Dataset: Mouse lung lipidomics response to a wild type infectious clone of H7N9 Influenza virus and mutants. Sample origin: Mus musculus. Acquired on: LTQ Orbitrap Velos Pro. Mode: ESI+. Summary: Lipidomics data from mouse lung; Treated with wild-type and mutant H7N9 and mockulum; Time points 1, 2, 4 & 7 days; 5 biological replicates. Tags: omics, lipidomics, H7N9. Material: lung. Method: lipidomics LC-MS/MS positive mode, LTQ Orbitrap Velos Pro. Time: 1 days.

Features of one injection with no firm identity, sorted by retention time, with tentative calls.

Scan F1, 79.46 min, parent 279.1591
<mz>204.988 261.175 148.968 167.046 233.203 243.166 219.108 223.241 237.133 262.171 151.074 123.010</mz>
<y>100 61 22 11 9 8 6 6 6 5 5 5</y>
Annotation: Ion formula C16H23O4+; adduct and structure open. A better scan would help confirm this. Much of the strong signal is not assigned to this ion.

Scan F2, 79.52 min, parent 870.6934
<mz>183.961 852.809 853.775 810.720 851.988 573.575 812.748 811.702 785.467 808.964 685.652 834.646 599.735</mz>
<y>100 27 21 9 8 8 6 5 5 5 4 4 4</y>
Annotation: Tentative composition C50H97NO8P+. Much of the strong signal is not assigned to this ion.

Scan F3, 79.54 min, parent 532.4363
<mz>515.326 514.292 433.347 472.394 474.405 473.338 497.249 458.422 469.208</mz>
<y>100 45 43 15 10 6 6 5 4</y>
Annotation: Tentative composition C33H58NO4+.

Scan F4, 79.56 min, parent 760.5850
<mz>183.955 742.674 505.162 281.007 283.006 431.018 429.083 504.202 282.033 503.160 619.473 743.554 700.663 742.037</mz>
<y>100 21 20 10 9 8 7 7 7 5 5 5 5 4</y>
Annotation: Tentatively the lipid PC 34:1 (C42H83NO8P, [M]+). Estimated probability 0.70.
Peak assignments: 619.473 C34H68O7P+

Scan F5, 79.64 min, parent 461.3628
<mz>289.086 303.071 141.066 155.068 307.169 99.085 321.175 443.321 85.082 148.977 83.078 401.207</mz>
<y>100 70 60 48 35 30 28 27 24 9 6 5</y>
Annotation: Ion formula C29H49O4+; adduct and structure open. A better scan would help confirm this. Much of the strong signal is not assigned to this ion.

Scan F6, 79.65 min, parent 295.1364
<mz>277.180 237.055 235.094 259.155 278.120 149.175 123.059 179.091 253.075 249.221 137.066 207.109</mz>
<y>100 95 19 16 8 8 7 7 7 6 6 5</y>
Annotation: Reads as siloxane background ion. A better scan would help confirm this. Estimated probability 0.93.

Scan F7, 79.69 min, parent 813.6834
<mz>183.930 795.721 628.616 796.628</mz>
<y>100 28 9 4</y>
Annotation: Tentative composition C47H94N2O6P+. A better scan would help confirm this. Much of the strong signal is not assigned to this ion.

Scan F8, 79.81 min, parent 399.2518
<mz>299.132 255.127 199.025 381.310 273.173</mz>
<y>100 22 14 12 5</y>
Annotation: Ion formula C18H40O7P+; adduct and structure open. A better scan would help confirm this. Much of the strong signal is not assigned to this ion.

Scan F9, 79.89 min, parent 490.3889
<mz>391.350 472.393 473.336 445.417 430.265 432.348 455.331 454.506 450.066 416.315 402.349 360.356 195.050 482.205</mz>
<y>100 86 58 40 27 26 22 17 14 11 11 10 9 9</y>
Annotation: Tentative composition C30H52NO4+. Much of the strong signal is not assigned to this ion.

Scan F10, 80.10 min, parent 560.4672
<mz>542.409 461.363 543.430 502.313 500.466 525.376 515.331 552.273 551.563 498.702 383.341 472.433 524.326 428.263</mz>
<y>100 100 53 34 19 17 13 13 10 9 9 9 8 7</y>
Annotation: Tentative composition C35H62NO4+. A better scan would help confirm this.

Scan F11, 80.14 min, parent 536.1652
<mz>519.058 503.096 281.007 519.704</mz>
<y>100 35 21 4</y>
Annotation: Reads as siloxane background ion. A better scan would help confirm this. Estimated probability 0.93.

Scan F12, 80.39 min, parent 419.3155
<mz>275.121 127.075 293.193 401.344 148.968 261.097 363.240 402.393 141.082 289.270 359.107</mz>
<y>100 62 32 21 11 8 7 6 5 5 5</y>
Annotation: Tentative composition C26H43O4+. Much of the strong signal is not assigned to this ion.

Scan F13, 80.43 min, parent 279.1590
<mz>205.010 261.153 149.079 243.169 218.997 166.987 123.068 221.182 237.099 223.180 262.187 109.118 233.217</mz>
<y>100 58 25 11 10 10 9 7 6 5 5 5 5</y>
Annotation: Ion formula C16H23O4+; adduct and structure open. A better scan would help confirm this. Much of the strong signal is not assigned to this ion.

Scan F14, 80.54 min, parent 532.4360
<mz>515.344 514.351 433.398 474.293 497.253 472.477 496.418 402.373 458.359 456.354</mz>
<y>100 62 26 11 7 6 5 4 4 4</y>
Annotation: Tentative composition C33H58NO4+. A better scan would help confirm this. Much of the strong signal is not assigned to this ion.

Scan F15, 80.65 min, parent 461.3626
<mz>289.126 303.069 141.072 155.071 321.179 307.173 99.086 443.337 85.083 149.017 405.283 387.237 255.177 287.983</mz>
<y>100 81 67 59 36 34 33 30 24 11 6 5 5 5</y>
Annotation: Tentative composition C29H49O4+. A better scan would help confirm this. Much of the strong signal is not assigned to this ion.

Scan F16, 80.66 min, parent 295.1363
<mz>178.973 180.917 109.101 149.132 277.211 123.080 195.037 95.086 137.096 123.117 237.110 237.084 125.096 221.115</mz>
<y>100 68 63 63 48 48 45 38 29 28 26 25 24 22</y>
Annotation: Fragments with one fitting formula: 149.132 C11H17+, 125.096 C8H13O+, 123.117 C9H15+, 109.101 C8H13+, 95.086 C7H11+.

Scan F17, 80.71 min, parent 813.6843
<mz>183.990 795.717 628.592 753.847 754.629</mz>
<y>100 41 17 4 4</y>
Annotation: Tentative composition C47H94N2O6P+. A better scan would help confirm this. Much of the strong signal is not assigned to this ion.

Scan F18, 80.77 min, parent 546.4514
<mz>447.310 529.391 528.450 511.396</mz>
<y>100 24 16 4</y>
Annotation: Tentative composition C34H60NO4+. A better scan would help confirm this. Much of the strong signal is not assigned to this ion.

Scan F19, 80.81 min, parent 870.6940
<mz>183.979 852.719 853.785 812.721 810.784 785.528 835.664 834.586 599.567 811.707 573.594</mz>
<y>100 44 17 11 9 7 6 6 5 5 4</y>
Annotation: Tentatively the lipid PC 42:2 (C50H97NO8P, [M]+). Estimated probability 0.61.

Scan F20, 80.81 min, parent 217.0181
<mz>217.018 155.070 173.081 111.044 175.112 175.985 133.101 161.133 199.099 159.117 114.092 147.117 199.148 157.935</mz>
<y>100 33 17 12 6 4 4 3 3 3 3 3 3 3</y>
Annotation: Fragments with one fitting formula: 111.044 C6H7O2+.

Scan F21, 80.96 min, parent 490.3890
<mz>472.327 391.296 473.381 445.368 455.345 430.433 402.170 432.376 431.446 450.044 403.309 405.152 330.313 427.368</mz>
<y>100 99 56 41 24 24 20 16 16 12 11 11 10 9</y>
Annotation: Tentative composition C30H52NO4+.

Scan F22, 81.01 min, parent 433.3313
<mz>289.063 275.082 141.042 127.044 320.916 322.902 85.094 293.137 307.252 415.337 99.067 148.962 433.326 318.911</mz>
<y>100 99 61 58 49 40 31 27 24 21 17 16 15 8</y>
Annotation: Tentative composition C27H45O4+. This ion alone may not settle the call. Much of the strong signal is not assigned to this ion.

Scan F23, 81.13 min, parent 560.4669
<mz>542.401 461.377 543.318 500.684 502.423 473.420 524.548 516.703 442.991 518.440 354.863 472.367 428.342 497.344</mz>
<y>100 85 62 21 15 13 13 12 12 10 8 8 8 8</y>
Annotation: Tentative composition C35H62NO4+. A better scan would help confirm this.

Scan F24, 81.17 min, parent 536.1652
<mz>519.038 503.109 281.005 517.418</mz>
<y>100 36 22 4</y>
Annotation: Reads as siloxane background ion. A better scan would help confirm this. Estimated probability 0.93.

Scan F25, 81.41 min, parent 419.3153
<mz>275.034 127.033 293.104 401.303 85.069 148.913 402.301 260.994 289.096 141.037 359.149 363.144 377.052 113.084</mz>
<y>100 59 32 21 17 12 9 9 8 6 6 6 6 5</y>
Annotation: Ion formula C26H43O4+; adduct and structure open. A better scan would help confirm this. Much of the strong signal is not assigned to this ion.

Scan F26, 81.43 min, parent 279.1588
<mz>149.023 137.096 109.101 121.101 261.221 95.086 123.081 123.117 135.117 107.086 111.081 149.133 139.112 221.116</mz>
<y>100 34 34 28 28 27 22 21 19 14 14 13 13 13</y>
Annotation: Likely formula C16H22O4 ([M+H]+, ion C16H23O4+). Likely class: Benzene and substituted derivatives. Estimated probability 1.00.
Ranked candidates for C16H22O4 [M+H]+: Dibutyl phthalate, CCCCOC(=O)c1ccccc1C(=O)OCCCC, p=20%; Diisobutyl phthalate, CC(C)COC(=O)c1ccccc1C(=O)OCC(C)C, p=7%; MEHP, CCCCC(CC)COC(=O)c1ccccc1C(=O)O, p=7%; Octyl hydrogen phthalate, CCCCCCCCOC(=O)c1ccccc1C(=O)O, p=5%; Di-tert-butyl phthalate, CC(C)(C)OC(=O)c1ccccc1C(=O)OC(C)(C)C, p=3%; other, p=58%
Peak assignments: 95.086 C7H11+; 107.086 C8H11+; 109.101 C8H13+; 111.081 C7H11O+; 121.101 C9H13+; 123.081 C8H11O+; 123.117 C9H15+; 135.117 C10H15+; 137.096 C9H13O+; 139.112 C9H15O+; 149.023 C8H5O3+; 149.133 C11H17+

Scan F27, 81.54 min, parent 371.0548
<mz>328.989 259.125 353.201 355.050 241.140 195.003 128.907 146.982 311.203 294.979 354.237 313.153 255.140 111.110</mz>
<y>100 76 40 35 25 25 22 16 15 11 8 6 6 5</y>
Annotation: Reads as metal adduct ion. A better scan would help confirm this. Estimated probability 0.76.

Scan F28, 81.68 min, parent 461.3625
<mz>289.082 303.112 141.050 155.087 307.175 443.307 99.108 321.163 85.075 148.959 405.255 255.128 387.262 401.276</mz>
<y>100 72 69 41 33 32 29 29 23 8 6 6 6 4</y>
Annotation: Ion formula C29H49O4+; adduct and structure open. A better scan would help confirm this. Much of the strong signal is not assigned to this ion.

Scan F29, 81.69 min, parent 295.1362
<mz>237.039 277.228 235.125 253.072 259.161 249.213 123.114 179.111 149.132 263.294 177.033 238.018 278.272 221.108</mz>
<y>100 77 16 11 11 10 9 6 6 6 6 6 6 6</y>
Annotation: Neutral losses: HCl to 259.161. Fragments with one fitting formula: 149.132 C11H17+.
